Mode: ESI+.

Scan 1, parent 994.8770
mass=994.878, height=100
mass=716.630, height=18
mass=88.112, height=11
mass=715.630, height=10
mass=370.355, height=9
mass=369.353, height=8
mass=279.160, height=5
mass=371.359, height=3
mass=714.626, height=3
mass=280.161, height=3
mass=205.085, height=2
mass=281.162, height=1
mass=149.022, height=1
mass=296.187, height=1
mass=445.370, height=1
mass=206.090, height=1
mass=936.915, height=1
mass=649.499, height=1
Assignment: Ion formula probably C64H116NO6+. A better scan would help confirm this. Eluted at 630 s.
Peak assignments: 994.878 = C64H116NO6+ (precursor); 716.630 = C46H84O5+•; 369.353 = C27H45+; 296.187 = C16H26NO4+; 279.160 = C16H23O4+; 205.085 = C12H13O3+

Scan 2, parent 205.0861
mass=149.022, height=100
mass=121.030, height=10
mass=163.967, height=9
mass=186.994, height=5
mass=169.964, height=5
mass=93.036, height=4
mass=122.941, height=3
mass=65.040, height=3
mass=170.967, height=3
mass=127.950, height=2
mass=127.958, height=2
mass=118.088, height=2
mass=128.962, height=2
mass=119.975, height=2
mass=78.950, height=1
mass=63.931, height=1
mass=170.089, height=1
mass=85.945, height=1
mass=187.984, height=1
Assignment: Likely Monobutyl phthalate, CCCCOC(=O)c1ccccc1C(=O)O or a close isomer (C12H14O4, [M+H-H2O]+). Eluted at 700 s.
Ranked candidates for C12H14O4 [M+H-H2O]+: Monobutyl phthalate, CCCCOC(=O)c1ccccc1C(=O)O 40%; none of these 60%
Peak assignments: 149.022 = C8H5O3+ (C4H8 lost)

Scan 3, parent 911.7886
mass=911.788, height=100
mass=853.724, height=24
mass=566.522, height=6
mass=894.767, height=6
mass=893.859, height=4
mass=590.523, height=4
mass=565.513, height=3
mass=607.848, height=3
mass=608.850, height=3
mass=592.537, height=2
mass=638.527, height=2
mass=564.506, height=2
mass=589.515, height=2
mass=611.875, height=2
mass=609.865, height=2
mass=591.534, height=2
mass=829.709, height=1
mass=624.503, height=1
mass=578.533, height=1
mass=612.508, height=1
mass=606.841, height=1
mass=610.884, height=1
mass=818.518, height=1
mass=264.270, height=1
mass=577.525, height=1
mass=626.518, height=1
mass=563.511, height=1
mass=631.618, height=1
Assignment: Ion formula probably C58H104NO6+. Eluted at 624 s.

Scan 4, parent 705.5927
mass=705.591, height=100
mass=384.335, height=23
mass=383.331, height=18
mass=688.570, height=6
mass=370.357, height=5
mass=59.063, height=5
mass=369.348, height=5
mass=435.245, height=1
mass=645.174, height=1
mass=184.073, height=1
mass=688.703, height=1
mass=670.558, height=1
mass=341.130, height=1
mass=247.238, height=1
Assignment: Candidate ion formulas, none certain: C46H77N2O3+ (76% of fragment height). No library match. Eluted at 548 s.

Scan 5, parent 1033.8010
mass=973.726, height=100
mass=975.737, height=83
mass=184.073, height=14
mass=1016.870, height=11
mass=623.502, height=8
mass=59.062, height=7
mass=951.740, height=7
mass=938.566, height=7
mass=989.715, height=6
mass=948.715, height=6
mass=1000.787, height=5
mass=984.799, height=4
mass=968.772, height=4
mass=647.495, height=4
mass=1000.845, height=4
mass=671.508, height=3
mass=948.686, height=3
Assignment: Ion formula probably C67H105N2O6+. This ion alone may not settle the call. Eluted at 594 s.
Peak assignments: 973.726 = C65H97O6+ (C2H8N2 lost); 951.740 = C63H99O6+ (C4H6N2 lost); 184.073 = C9H12O4+•

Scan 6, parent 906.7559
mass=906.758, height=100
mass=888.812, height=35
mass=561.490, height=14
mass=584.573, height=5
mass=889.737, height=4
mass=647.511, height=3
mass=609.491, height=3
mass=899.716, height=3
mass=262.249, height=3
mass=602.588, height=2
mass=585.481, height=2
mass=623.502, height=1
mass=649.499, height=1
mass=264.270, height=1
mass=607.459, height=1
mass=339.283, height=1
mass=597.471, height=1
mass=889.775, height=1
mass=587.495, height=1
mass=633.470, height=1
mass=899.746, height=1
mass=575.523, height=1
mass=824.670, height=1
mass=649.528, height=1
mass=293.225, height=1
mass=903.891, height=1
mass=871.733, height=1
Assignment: Ion formula C58H100NO6+; adduct and structure open. A better scan would help confirm this. Eluted at 603 s.

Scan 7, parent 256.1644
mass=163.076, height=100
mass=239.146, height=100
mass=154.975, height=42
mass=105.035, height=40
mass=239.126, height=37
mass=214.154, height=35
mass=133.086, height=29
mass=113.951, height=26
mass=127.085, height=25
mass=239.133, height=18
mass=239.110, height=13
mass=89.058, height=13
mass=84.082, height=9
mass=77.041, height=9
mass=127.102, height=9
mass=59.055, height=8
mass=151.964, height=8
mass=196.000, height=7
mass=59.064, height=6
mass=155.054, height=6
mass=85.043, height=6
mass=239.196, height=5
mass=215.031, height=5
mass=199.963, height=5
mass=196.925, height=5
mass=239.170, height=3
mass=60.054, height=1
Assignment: Precursor loses C2H2O to 214.154. Small ions: 133.086 C6H13O3+, 84.082 C5H10N+. Formula: undetermined. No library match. Eluted at 605 s.

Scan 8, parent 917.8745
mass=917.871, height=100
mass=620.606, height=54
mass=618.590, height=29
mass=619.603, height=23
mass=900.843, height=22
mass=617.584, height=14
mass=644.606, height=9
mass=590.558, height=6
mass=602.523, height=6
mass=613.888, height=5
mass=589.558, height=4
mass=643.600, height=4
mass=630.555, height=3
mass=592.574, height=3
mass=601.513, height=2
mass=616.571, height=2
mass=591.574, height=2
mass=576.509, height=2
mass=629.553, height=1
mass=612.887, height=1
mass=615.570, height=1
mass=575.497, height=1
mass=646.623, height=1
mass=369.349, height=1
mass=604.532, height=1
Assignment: Ion formula probably C59H114NO5+. What was isolated is the M+1 isotope of that ion. Eluted at 677 s.

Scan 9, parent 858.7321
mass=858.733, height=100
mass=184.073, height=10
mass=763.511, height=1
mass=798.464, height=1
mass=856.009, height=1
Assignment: C50H101NO7P+; most likely C50H100NO7P as [M+H]+. No structure assigned. Eluted at 545 s.
Peak assignments: 858.733 = C50H101NO7P+ (precursor); 184.073 = C5H15NO4P+

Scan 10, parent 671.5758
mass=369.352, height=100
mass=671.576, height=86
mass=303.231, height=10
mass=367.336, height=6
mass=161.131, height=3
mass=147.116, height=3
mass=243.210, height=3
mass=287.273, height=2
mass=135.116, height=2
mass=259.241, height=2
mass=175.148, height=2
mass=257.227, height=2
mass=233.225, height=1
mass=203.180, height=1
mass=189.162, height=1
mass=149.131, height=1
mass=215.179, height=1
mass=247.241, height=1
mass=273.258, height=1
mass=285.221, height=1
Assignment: A weak lead: CE 20:5, C47H74O2, [M+H]+. Eluted at 553 s.
Peak assignments: 671.576 = C47H75O2+ (precursor); 369.352 = C27H45+; 367.336 = C27H43+; 303.231 = C20H31O2+

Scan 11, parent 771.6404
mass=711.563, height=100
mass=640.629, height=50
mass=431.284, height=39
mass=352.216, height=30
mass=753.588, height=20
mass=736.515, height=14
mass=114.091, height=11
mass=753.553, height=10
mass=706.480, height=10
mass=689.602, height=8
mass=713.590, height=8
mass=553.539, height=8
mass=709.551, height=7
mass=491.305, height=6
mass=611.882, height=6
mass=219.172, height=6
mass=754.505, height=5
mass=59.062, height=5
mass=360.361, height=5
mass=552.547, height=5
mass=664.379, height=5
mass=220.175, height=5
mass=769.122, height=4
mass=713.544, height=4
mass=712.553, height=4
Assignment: Ion formula C51H83N2O3+; adduct and structure open. This ion alone may not settle the call. Eluted at 556 s.

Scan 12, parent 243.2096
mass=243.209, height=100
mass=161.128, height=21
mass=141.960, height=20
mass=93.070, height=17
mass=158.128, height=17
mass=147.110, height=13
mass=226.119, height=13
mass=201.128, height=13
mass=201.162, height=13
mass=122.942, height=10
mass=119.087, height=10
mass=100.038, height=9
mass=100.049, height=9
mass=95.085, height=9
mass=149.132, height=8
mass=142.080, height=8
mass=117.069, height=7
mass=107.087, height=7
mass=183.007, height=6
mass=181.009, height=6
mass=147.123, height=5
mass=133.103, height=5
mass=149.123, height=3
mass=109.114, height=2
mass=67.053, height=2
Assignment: Ion formula probably C18H27+. A better scan would help confirm this. Eluted at 663 s.

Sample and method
Sample origin: Mus musculus
Study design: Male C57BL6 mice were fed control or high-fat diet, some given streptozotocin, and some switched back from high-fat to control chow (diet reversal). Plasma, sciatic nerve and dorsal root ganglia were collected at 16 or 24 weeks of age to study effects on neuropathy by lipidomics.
Time: 24 weeks of age
Strain: C57BL/6
Material: plasma
Treatment: high-fat diet plus streptozotocin
Study: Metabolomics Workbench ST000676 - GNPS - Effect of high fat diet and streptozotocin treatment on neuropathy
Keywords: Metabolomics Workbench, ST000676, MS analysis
